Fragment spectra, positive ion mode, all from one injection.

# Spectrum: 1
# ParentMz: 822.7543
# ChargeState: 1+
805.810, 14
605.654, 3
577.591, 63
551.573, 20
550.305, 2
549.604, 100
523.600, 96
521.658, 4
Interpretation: Tentative composition C51H100NO6+. It comes off at 1659 s.

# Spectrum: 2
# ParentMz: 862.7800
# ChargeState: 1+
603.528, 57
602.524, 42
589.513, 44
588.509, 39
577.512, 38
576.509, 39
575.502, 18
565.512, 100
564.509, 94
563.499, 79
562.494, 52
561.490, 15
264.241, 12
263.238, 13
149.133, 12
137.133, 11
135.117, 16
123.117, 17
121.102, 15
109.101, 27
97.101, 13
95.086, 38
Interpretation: Tentative composition C54H102NO6+. The selected precursor is its M+2 isotope peak. It comes off at 1650 s.

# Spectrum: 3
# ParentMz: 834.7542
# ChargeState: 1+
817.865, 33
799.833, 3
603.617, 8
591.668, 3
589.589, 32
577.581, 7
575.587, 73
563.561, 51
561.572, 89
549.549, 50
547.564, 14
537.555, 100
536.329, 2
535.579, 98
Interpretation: Tentative composition C52H100NO6+. A better scan would help confirm this. It comes off at 1646 s.

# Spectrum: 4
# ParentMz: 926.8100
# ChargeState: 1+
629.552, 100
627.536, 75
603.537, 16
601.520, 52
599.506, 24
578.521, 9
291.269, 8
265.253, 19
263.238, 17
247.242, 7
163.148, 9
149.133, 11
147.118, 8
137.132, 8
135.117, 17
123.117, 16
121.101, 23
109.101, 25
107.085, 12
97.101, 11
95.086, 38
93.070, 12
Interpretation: Tentative composition C59H106NO6+. It comes off at 1668 s.

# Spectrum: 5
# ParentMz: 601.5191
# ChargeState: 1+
601.520, 100 [C39H69O4+ precursor]
545.495, 8 [C36H65O3+ (loss of C3H4O)]
265.253, 13 [C18H33O+]
263.238, 18 [C18H31O+]
247.243, 9 [C18H31+]
245.227, 7 [C18H29+]
175.149, 7 [C13H19+]
163.149, 11 [C12H19+]
161.133, 7 [C12H17+]
149.133, 16 [C11H17+]
147.117, 7 [C11H15+]
137.133, 10 [C10H17+]
135.117, 27 [C10H15+]
133.102, 10 [C10H13+]
123.117, 19 [C9H15+]
121.101, 30 [C9H13+]
111.117, 9 [C8H15+]
109.101, 38 [C8H13+]
107.086, 14 [C8H11+]
97.101, 17 [C7H13+]
95.086, 54 [C7H11+]
93.070, 15 [C7H9+]
Interpretation: Tentative composition C39H69O4+. It comes off at 1673 s.

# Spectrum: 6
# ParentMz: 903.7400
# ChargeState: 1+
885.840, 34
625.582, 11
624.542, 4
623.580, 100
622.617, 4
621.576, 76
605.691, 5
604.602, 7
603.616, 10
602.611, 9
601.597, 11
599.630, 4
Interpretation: Tentative composition C57H100NaO6+. A better scan would help confirm this. It comes off at 1642 s.

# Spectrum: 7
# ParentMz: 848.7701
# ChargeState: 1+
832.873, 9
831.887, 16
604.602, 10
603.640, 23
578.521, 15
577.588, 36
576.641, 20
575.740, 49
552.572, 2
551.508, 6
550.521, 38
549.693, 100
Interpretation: Tentative composition C53H102NO6+. It comes off at 1658 s.

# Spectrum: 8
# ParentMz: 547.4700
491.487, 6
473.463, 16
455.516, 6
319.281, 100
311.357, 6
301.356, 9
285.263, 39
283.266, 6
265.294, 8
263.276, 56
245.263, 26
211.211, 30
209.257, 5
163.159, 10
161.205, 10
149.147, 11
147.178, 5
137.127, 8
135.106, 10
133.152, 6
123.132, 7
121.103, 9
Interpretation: Composition C35H63O4+; not identified further. A better scan would help confirm this. It comes off at 1636 s.

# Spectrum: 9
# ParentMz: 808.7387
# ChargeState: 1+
791.749, 20
605.571, 2
591.584, 12
577.565, 16
565.552, 5
563.522, 64
551.525, 5
549.527, 67 [C36H69O3+]
537.553, 32
535.535, 70
523.519, 32
521.518, 15
509.495, 100 [C33H65O3+]
507.559, 7
495.495, 3
Interpretation: Tentative composition C50H98NO6+. It comes off at 1648 s.

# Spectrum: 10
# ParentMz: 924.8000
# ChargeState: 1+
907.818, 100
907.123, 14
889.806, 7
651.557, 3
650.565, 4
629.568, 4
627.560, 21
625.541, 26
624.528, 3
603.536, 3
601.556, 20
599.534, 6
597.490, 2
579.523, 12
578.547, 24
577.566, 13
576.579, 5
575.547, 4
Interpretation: Composition C59H106NO6+; not identified further. A better scan would help confirm this. It comes off at 1645 s.

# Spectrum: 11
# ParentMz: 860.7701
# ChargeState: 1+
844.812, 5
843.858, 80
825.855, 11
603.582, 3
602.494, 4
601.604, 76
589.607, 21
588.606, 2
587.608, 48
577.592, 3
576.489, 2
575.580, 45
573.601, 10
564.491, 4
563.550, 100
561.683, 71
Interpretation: Tentative composition C54H102NO6+. A better scan would help confirm this. It comes off at 1648 s.

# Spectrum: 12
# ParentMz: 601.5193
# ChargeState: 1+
601.520, 100 [C39H69O4+ precursor]
265.253, 17 [C18H33O+]
263.238, 22 [C18H31O+]
247.243, 9 [C18H31+]
245.227, 7 [C18H29+]
175.149, 7 [C13H19+]
163.149, 10 [C12H19+]
161.133, 8 [C12H17+]
151.149, 7 [C11H19+]
149.133, 16 [C11H17+]
147.117, 7 [C11H15+]
137.133, 12 [C10H17+]
135.117, 26 [C10H15+]
133.102, 9 [C10H13+]
123.117, 21 [C9H15+]
121.102, 29 [C9H13+]
111.117, 8 [C8H15+]
109.101, 37 [C8H13+]
107.086, 12 [C8H11+]
97.101, 18 [C7H13+]
95.086, 56 [C7H11+]
93.070, 13 [C7H9+]
Interpretation: Tentative composition C39H69O4+. It comes off at 1636 s.

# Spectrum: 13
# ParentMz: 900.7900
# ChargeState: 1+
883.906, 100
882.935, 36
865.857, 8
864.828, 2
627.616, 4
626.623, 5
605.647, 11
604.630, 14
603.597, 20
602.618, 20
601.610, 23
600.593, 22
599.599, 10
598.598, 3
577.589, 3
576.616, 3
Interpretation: Tentative composition C57H104NO6+. The selected precursor is its M+2 isotope peak. It comes off at 1647 s.

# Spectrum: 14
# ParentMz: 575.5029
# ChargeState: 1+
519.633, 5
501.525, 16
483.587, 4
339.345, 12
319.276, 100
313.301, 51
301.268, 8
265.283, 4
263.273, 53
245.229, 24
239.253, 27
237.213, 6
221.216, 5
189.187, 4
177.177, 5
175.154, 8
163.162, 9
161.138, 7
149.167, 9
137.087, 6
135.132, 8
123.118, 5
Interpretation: Tentative composition C37H67O4+. It comes off at 1671 s.

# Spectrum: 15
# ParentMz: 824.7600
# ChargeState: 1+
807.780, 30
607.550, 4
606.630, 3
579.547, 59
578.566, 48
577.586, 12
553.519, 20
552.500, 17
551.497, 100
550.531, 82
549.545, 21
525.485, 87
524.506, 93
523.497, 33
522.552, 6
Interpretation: Tentative composition C51H100NO6+. The selected precursor is its M+2 isotope peak. It comes off at 1662 s.

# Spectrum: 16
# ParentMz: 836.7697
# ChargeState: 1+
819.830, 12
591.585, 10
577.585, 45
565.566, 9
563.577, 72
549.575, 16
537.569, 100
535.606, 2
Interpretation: Composition C52H102NO6+; not identified further. A better scan would help confirm this. It comes off at 1672 s.

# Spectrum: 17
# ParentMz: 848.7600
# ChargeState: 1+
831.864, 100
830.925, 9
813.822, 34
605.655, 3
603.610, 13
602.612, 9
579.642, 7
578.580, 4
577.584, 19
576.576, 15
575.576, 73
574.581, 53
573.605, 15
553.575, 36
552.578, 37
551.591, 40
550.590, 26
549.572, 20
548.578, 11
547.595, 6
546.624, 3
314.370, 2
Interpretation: Tentative composition C53H100NO6+. The selected precursor is its M+2 isotope peak. It comes off at 1644 s.

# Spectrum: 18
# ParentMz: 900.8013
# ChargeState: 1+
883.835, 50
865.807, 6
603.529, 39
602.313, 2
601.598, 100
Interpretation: Tentative composition C57H106NO6+. It comes off at 1665 s.

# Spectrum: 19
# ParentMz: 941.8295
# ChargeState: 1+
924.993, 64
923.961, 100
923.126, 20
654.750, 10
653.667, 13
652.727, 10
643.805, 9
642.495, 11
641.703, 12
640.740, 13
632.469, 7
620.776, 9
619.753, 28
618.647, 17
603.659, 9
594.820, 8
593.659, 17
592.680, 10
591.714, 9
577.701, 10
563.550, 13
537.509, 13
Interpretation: Tentative composition C59H109N2O6+. Another ion of the same compound would help confirm this. It comes off at 1670 s.

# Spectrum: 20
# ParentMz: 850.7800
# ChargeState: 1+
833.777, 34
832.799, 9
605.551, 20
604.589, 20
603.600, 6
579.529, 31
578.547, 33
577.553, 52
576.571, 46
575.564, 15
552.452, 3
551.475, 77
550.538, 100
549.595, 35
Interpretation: Tentative composition C53H102NO6+. The selected precursor is its M+2 isotope peak. It comes off at 1660 s.

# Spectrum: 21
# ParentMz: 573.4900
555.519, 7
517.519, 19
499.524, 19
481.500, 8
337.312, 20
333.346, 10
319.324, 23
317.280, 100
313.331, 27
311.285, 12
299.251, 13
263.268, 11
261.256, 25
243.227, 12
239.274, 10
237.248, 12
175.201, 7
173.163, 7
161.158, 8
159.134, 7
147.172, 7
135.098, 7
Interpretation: Tentative composition C34H69O4S+. A better scan would help confirm this. It comes off at 1642 s.

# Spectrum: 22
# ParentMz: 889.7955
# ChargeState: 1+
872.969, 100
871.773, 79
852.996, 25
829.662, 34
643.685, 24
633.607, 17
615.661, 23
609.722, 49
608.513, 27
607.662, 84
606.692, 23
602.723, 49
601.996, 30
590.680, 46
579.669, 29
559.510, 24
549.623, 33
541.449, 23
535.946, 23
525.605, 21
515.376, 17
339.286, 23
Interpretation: Composition C55H105N2O6+; not identified further. Another ion of the same compound would help confirm this. It comes off at 1668 s.

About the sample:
Source: Homo sapiens
Acquired on: LTQ Velos ETD
Study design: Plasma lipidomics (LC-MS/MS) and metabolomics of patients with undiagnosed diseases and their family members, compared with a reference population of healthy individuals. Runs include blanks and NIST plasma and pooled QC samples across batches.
Material: blood plasma
Method: LC-MS/MS lipidomics, positive mode
Data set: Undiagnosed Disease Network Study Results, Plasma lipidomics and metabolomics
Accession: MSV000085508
